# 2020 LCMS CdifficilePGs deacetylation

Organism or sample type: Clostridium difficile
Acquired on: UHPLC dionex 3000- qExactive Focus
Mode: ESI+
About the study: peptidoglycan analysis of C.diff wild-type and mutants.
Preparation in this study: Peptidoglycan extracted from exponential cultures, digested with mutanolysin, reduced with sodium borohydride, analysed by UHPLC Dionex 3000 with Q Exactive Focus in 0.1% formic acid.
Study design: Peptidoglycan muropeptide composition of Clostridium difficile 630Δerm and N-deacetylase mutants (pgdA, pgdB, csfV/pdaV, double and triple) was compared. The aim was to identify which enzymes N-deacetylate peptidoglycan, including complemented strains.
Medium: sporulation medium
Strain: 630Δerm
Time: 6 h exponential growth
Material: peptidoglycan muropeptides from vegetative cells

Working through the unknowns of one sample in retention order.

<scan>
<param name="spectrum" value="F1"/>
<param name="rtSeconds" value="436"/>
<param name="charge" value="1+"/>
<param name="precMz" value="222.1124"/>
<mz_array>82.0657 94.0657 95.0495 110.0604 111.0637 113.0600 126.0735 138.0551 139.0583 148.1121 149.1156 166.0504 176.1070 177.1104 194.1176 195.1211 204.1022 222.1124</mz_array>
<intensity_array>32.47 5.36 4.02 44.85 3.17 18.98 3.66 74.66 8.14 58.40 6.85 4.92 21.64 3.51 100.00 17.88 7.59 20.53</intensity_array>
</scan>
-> C12H16NO3+; most likely C12H15NO3 as [M+H]+. No structure assigned. Estimated probability 0.82.
Peak assignments: m/z 222.1124 C12H16NO3+ (precursor); m/z 204.1022 C12H14NO2+ loss of H2O; m/z 194.1176 C11H16NO2+ loss of CO; m/z 176.1070 C11H14NO+ loss of CH2O2; m/z 166.0504 C8H8NO3+ loss of C4H8; m/z 148.1121 C10H14N+ loss of C2H2O3; m/z 138.0551 C7H8NO2+ loss of C5H8O; m/z 113.0600 C6H9O2+ loss of C6H7NO; m/z 110.0604 C6H8NO+ loss of C6H8O2; m/z 95.0495 C6H7O+ loss of C6H9NO2; m/z 94.0657 C6H8N+ loss of C6H8O3; m/z 82.0657 C5H8N+ loss of C7H8O3

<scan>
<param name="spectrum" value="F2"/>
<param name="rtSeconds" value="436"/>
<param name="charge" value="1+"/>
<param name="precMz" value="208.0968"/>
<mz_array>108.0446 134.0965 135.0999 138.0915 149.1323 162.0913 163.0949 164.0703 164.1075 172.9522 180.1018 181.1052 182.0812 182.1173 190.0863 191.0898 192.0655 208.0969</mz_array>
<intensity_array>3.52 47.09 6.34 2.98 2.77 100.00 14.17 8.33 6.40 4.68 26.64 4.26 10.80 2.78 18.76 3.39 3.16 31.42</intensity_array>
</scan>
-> C11H14NO3+; most likely C11H13NO3 as [M+H]+. No structure assigned. Estimated probability 0.77.
Peak assignments: m/z 208.0969 C11H14NO3+ (precursor); m/z 190.0863 C11H12NO2+ loss of H2O; m/z 182.0812 C9H12NO3+ loss of C2H2; m/z 180.1018 C10H14NO2+ loss of CO; m/z 164.1075 C10H14NO+ loss of CO2; m/z 164.0703 C9H10NO2+ loss of C2H4O; m/z 162.0913 C10H12NO+ loss of CH2O2; m/z 134.0965 C9H12N+ loss of C2H2O3

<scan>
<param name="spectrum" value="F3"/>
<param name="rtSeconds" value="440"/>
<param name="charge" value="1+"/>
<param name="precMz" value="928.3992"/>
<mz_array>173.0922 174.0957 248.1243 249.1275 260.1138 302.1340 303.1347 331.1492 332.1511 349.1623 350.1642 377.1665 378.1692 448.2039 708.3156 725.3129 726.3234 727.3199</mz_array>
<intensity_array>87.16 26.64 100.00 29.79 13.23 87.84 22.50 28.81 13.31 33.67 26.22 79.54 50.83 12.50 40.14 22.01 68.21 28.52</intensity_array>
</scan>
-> Mass differences fit C8H13NO5 to 725.3129. Small ions: 173.0922 C7H13N2O3+. No formula scored well. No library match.

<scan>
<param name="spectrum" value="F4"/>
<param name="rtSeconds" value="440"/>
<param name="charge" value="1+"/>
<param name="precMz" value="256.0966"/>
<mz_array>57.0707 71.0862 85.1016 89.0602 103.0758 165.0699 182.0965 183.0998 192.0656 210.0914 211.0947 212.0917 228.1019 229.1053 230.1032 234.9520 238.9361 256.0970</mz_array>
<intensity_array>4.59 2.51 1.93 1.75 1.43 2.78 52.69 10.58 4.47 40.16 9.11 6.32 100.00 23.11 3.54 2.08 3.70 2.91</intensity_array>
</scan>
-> Tentative composition C15H14NO3+. Estimated probability 0.77.
Peak assignments: m/z 256.0970 C15H14NO3+ (precursor); m/z 228.1019 C14H14NO2+ loss of CO; m/z 210.0914 C14H12NO+ loss of CH2O2; m/z 192.0656 C10H10NO3+ loss of C5H4; m/z 182.0965 C13H12N+ loss of C2H2O3

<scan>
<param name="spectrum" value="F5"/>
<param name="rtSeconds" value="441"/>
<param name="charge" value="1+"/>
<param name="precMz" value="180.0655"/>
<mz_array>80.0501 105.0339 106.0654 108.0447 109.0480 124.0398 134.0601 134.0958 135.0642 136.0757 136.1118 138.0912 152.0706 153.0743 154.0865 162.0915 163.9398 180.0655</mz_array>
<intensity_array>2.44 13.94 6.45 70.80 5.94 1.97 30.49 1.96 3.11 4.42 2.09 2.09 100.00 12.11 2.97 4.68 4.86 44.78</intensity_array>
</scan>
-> C9H10NO3+; most likely C9H9NO3 as [M+H]+. No structure assigned. Estimated probability 0.90.
Peak assignments: m/z 180.0655 C9H10NO3+ (precursor); m/z 152.0706 C8H10NO2+ loss of CO; m/z 136.0757 C8H10NO+ loss of CO2; m/z 134.0601 C8H8NO+ loss of CH2O2; m/z 108.0447 C6H6NO+ loss of C3H4O2; m/z 106.0654 C7H8N+ loss of C2H2O3; m/z 105.0339 C7H5O+ loss of C2H5NO2

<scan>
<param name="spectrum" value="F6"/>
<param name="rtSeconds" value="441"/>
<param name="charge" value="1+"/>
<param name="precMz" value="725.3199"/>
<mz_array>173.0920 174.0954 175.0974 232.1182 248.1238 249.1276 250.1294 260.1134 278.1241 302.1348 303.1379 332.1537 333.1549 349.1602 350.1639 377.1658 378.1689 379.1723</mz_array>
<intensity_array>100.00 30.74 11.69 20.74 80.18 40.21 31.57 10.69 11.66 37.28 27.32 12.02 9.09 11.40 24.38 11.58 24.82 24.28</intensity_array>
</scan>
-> Small ions: 173.0920 C7H13N2O3+. No formula scored well. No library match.

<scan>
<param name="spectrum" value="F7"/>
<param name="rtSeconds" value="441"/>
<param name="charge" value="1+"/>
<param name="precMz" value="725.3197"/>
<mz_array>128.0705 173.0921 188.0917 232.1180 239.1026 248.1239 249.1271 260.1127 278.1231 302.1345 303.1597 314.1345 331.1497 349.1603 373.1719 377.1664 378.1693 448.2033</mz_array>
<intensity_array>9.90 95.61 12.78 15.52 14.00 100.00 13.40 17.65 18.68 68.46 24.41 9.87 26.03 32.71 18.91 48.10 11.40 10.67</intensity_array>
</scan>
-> Small ions: 173.0921 C7H13N2O3+. Candidate ion formulas, none certain: C35H45N6O11+ (97% of fragment height). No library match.

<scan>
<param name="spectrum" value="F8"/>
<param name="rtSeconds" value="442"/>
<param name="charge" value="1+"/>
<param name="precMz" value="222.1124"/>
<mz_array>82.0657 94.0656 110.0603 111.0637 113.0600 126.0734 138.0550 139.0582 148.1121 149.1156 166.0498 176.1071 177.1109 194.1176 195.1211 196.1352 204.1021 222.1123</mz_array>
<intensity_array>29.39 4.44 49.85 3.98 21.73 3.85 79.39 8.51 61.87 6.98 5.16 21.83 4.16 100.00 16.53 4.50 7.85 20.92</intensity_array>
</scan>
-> C12H16NO3+; most likely C12H15NO3 as [M+H]+. No structure assigned. Estimated probability 0.82.
Peak assignments: m/z 222.1123 C12H16NO3+ (precursor); m/z 204.1021 C12H14NO2+ loss of H2O; m/z 194.1176 C11H16NO2+ loss of CO; m/z 176.1071 C11H14NO+ loss of CH2O2; m/z 166.0498 C8H8NO3+ loss of C4H8; m/z 148.1121 C10H14N+ loss of C2H2O3; m/z 138.0550 C7H8NO2+ loss of C5H8O; m/z 113.0600 C6H9O2+ loss of C6H7NO; m/z 110.0603 C6H8NO+ loss of C6H8O2; m/z 94.0656 C6H8N+ loss of C6H8O3; m/z 82.0657 C5H8N+ loss of C7H8O3

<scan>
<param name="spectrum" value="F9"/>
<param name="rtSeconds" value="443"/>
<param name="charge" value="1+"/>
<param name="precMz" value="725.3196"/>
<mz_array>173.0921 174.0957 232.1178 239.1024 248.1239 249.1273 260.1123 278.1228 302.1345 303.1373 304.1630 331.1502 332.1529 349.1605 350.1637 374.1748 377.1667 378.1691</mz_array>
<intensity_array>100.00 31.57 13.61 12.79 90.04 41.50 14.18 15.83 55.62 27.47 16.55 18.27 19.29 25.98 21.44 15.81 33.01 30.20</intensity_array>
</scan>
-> Small ions: 173.0921 C7H13N2O3+. No formula scored well. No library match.

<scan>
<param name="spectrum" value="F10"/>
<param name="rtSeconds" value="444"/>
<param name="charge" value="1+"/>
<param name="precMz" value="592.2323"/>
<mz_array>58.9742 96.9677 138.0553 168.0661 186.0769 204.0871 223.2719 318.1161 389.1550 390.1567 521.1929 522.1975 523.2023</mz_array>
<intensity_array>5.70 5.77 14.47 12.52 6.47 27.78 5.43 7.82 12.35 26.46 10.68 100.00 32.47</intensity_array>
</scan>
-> Small ions: 168.0661 C8H10NO3+, 138.0553 C7H8NO2+. No formula scored well. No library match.

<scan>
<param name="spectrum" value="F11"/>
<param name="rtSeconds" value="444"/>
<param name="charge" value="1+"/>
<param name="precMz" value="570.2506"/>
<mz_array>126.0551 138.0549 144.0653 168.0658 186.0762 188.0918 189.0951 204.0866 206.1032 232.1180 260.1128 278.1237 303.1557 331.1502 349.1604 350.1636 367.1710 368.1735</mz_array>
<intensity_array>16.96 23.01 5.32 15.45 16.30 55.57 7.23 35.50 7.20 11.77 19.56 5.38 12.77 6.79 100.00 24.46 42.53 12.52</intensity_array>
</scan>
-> Small ions: 168.0658 C8H10NO3+, 144.0653 C6H10NO3+, 126.0551 C6H8NO2+. No formula scored well. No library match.

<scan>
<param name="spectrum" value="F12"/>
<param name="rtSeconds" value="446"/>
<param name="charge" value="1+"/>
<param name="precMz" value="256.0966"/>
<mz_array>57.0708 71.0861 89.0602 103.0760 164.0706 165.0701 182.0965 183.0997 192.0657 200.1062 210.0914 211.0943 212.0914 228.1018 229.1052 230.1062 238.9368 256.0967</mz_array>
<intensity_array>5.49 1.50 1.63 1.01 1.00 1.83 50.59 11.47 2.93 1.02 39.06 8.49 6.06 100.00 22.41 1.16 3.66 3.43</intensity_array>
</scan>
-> Tentative composition C15H14NO3+. Estimated probability 0.77.
Peak assignments: m/z 256.0967 C15H14NO3+ (precursor); m/z 228.1018 C14H14NO2+ loss of CO; m/z 210.0914 C14H12NO+ loss of CH2O2; m/z 182.0965 C13H12N+ loss of C2H2O3

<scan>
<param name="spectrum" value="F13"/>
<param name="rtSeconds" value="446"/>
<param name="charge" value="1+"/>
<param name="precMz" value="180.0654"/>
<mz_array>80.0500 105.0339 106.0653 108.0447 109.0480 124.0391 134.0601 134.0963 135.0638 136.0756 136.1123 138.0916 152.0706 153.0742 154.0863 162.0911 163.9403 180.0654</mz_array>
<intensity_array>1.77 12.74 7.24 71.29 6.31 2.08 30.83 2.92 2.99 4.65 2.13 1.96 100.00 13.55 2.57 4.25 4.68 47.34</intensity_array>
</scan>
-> C9H10NO3+; most likely C9H9NO3 as [M+H]+. No structure assigned. Estimated probability 0.90.
Peak assignments: m/z 180.0654 C9H10NO3+ (precursor); m/z 152.0706 C8H10NO2+ loss of CO; m/z 136.0756 C8H10NO+ loss of CO2; m/z 134.0601 C8H8NO+ loss of CH2O2; m/z 108.0447 C6H6NO+ loss of C3H4O2; m/z 106.0653 C7H8N+ loss of C2H2O3; m/z 105.0339 C7H5O+ loss of C2H5NO2

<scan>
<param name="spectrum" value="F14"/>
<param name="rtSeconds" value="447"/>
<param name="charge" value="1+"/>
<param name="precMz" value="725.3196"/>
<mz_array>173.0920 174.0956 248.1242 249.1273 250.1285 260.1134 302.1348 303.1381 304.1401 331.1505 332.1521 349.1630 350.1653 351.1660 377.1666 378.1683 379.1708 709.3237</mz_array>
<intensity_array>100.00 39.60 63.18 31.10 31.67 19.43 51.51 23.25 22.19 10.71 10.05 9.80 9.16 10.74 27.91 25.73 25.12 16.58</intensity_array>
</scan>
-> Small ions: 173.0920 C7H13N2O3+. No formula scored well. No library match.

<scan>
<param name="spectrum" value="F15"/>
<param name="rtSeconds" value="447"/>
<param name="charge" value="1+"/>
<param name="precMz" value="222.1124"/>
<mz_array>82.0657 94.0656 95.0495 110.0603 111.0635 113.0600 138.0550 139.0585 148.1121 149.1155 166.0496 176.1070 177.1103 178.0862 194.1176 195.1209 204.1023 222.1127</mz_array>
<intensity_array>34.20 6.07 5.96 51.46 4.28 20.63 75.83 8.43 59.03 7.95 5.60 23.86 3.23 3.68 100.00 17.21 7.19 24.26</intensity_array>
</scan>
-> C12H16NO3+; most likely C12H15NO3 as [M+H]+. No structure assigned. Estimated probability 0.82.
Peak assignments: m/z 222.1127 C12H16NO3+ (precursor); m/z 204.1023 C12H14NO2+ loss of H2O; m/z 194.1176 C11H16NO2+ loss of CO; m/z 176.1070 C11H14NO+ loss of CH2O2; m/z 166.0496 C8H8NO3+ loss of C4H8; m/z 148.1121 C10H14N+ loss of C2H2O3; m/z 138.0550 C7H8NO2+ loss of C5H8O; m/z 113.0600 C6H9O2+ loss of C6H7NO; m/z 110.0603 C6H8NO+ loss of C6H8O2; m/z 95.0495 C6H7O+ loss of C6H9NO2; m/z 94.0656 C6H8N+ loss of C6H8O3; m/z 82.0657 C5H8N+ loss of C7H8O3
